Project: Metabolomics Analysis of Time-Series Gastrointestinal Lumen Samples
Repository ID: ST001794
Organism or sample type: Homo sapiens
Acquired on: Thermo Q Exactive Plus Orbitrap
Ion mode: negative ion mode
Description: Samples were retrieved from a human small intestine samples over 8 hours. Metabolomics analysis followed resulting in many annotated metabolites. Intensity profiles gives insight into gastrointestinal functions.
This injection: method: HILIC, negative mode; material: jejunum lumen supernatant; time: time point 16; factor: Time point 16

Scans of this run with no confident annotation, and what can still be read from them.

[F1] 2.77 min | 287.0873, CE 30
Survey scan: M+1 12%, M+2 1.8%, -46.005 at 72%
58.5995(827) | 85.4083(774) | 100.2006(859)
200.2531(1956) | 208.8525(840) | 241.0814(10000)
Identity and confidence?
Tentative composition C11H15N2O7-.

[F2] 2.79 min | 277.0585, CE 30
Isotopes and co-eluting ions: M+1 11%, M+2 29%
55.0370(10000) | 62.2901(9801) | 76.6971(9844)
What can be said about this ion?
Composition C10H14ClN2O5-; not identified further. This ion alone may not settle the call. Some main peaks are unassigned, so the spectrum may be mixed.

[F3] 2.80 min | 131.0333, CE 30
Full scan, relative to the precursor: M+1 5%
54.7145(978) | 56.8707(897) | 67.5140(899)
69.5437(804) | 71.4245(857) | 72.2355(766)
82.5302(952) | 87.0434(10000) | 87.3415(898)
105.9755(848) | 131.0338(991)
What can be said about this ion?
Composition C5H7O4-; not identified further. A better scan would help confirm this.

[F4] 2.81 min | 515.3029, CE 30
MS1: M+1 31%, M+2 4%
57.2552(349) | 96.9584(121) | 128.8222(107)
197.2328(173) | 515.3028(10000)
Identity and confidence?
C27H47O7S-; most likely C27H48O7S as [M-H]-. No structure assigned.

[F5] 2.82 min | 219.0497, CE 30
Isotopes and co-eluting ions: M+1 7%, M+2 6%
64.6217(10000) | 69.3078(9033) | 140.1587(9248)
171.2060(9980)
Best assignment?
Tentative composition C8H11O7-. A better scan would help confirm this. Some main peaks are unassigned, so the spectrum may be mixed.

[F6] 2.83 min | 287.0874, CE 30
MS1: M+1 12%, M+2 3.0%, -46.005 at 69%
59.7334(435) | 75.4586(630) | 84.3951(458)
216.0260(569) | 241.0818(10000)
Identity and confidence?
Tentative composition C11H15N2O7-. A better scan would help confirm this.

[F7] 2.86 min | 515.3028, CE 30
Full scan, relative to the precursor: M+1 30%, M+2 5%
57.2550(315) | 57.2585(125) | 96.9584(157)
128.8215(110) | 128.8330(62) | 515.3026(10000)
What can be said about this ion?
Composition C27H47O7S-; not identified further. A better scan would help confirm this.

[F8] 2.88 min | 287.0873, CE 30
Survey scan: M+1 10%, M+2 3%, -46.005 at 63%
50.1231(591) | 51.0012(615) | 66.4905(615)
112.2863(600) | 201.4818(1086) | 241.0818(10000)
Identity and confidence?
Tentative composition C11H15N2O7-. A better scan would help confirm this.

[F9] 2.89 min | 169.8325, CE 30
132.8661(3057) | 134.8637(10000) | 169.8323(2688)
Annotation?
Likely inorganic or metal-containing ion.

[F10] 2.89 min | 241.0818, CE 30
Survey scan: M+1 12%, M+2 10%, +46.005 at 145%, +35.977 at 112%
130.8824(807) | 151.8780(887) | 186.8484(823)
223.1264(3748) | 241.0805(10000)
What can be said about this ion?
Tentative composition C10H13N2O5-. A better scan would help confirm this.

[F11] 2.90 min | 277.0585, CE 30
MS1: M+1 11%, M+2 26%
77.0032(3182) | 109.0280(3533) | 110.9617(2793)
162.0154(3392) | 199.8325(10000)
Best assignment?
Tentative composition C10H14ClN2O5-. This ion alone may not settle the call.

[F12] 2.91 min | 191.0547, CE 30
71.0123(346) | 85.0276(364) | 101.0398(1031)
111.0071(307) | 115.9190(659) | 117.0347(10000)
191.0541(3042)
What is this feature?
Composition C7H11O6-; not identified further. A better scan would help confirm this. The spectrum may be mixed.

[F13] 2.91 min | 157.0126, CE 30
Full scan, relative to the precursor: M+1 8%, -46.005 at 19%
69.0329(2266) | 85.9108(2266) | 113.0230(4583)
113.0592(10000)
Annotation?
Tentative composition C6H5O5-. This ion alone may not settle the call.

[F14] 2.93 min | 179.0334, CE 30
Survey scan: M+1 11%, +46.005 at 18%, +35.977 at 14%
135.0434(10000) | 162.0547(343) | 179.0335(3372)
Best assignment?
C9H7O4-; most likely C9H8O4 as [M-H]-. No structure assigned. A better scan would help confirm this.
Candidates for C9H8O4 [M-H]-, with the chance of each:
  Caffeic acid, O=C(O)C=Cc1ccc(O)c(O)c1: 15%
  none of these: 85%

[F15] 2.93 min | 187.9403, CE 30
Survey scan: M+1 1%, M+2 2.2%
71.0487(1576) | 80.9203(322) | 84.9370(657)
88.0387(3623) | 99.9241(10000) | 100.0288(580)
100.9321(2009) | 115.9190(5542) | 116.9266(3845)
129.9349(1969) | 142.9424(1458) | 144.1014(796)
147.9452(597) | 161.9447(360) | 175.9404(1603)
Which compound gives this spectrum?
Likely inorganic or metal-containing ion.

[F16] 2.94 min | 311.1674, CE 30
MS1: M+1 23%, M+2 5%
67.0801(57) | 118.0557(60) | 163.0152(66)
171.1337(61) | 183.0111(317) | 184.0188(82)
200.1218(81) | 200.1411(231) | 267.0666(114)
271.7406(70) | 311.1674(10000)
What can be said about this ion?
Tentative composition C17H27O3S-.
Candidates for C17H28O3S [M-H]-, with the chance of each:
  4-undecylbenzenesulfonic acid, CCCCCCCCCCCc1ccc(S(=O)(=O)O)cc1: 27%
  4-undecan-3-ylbenzenesulfonic acid, CCCCCCCCC(CC)c1ccc(S(=O)(=O)O)cc1: 8%
  C11-LAS, CCCCCCC(CCCC)c1ccc(S(=O)(=O)O)cc1: 7%
  4-undecan-2-ylbenzenesulfonic acid, CCCCCCCCCC(C)c1ccc(S(=O)(=O)O)cc1: 4%
  none of these: 54%
